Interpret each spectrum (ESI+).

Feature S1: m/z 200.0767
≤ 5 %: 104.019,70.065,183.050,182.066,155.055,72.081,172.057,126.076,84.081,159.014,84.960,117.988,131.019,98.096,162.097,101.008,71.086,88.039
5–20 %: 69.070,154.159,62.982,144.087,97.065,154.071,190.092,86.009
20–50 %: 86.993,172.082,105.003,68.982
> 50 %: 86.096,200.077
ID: Precursor loses CO to 172.082. No confident formula. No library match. RT 0.3 min.

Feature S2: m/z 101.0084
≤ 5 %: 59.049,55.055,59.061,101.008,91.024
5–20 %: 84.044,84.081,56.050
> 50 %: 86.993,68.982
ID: Likely magnesium adduct ion: MgC2H5O3+. RT 0.3 min.

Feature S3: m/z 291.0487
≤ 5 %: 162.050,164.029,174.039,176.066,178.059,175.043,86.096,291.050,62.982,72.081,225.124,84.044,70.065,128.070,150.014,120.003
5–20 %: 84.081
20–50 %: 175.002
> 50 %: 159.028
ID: [M+K]+ of C10H12N4O4; best candidate, uncertain: Deoxyinosine, O=c1[nH]cnc2c1ncn2C1CC(O)C(CO)O1. This ion alone may not settle the call. RT 0.3 min.
Peaks:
  84.081: C5H10N+
  291.050: C10H12KN4O4+ (precursor)

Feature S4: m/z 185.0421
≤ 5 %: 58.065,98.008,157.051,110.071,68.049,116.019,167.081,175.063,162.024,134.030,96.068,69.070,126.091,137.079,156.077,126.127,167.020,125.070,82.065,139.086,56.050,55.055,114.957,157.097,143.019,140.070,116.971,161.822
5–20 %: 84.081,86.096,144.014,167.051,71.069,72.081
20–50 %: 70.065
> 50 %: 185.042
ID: No confident formula. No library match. RT 0.3 min.

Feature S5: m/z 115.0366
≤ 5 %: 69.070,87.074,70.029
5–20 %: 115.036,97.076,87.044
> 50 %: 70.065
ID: No confident formula. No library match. RT 0.3 min.

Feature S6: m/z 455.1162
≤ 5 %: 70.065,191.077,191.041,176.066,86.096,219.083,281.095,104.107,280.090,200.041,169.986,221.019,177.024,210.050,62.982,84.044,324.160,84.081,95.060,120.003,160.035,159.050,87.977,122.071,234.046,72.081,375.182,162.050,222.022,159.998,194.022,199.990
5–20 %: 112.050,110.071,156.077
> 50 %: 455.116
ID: Fragments with one fitting formula: 156.077 C6H10N3O2+, 112.050 C4H6N3O+, 110.071 C5H8N3+, 104.107 C5H14NO+, 86.096 C5H12N+, 84.044 C4H6NO+, 70.065 C4H8N+. No confident formula. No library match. RT 0.4 min.

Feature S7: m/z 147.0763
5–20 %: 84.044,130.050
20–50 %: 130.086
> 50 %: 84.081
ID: The ion is C5H11N2O3+. RT 0.4 min.

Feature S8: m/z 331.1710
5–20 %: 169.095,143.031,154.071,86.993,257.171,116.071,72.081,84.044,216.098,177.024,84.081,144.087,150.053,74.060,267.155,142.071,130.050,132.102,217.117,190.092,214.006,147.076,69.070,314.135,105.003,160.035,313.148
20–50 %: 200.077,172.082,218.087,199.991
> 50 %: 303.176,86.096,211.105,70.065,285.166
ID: Precursor loses CO to 303.176, CH2O2 to 285.166, C2H2O3 to 257.171. Fragments with one fitting formula: 132.102 C6H14NO2+, 130.050 C5H8NO3+, 116.071 C5H10NO2+, 86.096 C5H12N+, 84.081 C5H10N+, 84.044 C4H6NO+, 74.060 C3H8NO+, 72.081 C4H10N+, 70.065 C4H8N+, 69.070 C5H9+. No confident formula. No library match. RT 0.4 min.

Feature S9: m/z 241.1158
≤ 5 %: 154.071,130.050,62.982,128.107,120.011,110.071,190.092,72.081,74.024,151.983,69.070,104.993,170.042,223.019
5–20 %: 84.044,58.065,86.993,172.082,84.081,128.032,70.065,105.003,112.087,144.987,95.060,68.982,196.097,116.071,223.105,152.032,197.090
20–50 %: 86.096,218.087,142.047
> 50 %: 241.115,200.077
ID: Ion C9H18N2NaO4+, likely [M+Na]+ of C9H18N2O4; structure open. Likely class: Carboxylic acids and derivatives. RT 0.4 min.
Structure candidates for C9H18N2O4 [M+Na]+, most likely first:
  valylthreonine, CC(C)C(N)C(=O)NC(C(=O)O)C(C)O (0.15)
  other (0.85)
Peaks:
  58.065: C3H8N+ loss of C6H10NNaO4
  69.070: C5H9+ loss of C4H9N2NaO4
  70.065: C4H8N+ loss of C5H10NNaO4
  72.081: C4H10N+ loss of C5H8NNaO4
  74.024: C2H4NO2+ loss of C7H14NNaO2
  84.044: C4H6NO+ loss of C5H12NNaO3
  84.081: C5H10N+ loss of C4H8NNaO4
  86.096: C5H12N+ loss of C4H6NNaO4
  95.060: C5H7N2+ loss of C4H11NaO4
  116.071: C5H10NO2+ loss of C4H8NNaO2
  128.032: C3H7NNaO3+ loss of C6H11NO
  128.107: C7H14NO+ loss of C2H4NNaO3
  130.050: C5H8NO3+ loss of C4H10NNaO
  142.047: C4H9NNaO3+ loss of C5H9NO
  152.032: C5H7NNaO3+ loss of C4H11NO
  170.042: C5H9NNaO4+ loss of C4H9N
  197.090: C7H14N2NaO3+ loss of C2H4O
  223.105: C9H16N2NaO3+ loss of H2O
  241.115: C9H18N2NaO4+ (precursor)

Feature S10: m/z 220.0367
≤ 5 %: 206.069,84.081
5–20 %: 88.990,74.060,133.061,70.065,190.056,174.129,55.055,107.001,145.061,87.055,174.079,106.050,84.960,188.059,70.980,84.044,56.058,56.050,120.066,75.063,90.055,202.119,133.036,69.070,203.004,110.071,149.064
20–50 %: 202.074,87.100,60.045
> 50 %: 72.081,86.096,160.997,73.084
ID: Best ion formula, uncertain: C9H11KNO3+. This scan alone may not settle the call. Some main peaks are unassigned, so the spectrum may be mixed. RT 0.4 min.

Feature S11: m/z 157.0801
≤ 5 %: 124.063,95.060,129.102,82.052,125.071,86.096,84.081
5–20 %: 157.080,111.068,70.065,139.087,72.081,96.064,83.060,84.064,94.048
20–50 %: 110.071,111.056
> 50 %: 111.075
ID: The ion is C6H10N3O2+. The selected precursor is its M+1 isotope peak. RT 0.4 min.

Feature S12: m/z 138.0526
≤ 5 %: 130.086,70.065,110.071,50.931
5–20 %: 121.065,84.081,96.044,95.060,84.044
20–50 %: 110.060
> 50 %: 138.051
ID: Best ion formula, uncertain: C5H9NNaO2+. RT 0.4 min.

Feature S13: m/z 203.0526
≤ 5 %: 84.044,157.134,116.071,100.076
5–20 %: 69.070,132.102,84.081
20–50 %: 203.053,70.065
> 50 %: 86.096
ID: No confident formula. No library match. RT 0.4 min.

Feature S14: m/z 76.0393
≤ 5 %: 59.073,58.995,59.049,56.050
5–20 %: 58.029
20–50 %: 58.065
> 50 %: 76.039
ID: Ion C2H6NO2+, likely [M+H]+ of C2H5NO2; structure open. RT 0.4 min.

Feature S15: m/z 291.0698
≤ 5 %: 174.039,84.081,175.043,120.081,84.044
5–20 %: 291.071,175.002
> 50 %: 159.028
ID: Likely Inosine, O=c1nc[nH]c2c1ncn2C1OC(CO)C(O)C1O (C10H12N4O5, [M+Na]+). Likely class: Purine nucleosides. RT 0.4 min.
Structure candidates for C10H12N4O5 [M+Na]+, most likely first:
  Inosine, O=c1nc[nH]c2c1ncn2C1OC(CO)C(O)C1O (0.80)
  other (0.20)
Peaks:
  159.028: C5H4N4NaO+ loss of C5H8O4
  291.071: C10H12N4NaO5+ (precursor)

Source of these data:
Organism or sample type: Mus musculus
Instrument: Q Exactive
Preparation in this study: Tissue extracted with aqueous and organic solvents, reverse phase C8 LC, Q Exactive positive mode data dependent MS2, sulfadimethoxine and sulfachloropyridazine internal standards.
Treatment: uninfected control
Time: 89 days post infection
Method: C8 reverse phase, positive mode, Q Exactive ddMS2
Material: small intestine contents
Title: Mice GIMap Small-Intestine Positive
Repository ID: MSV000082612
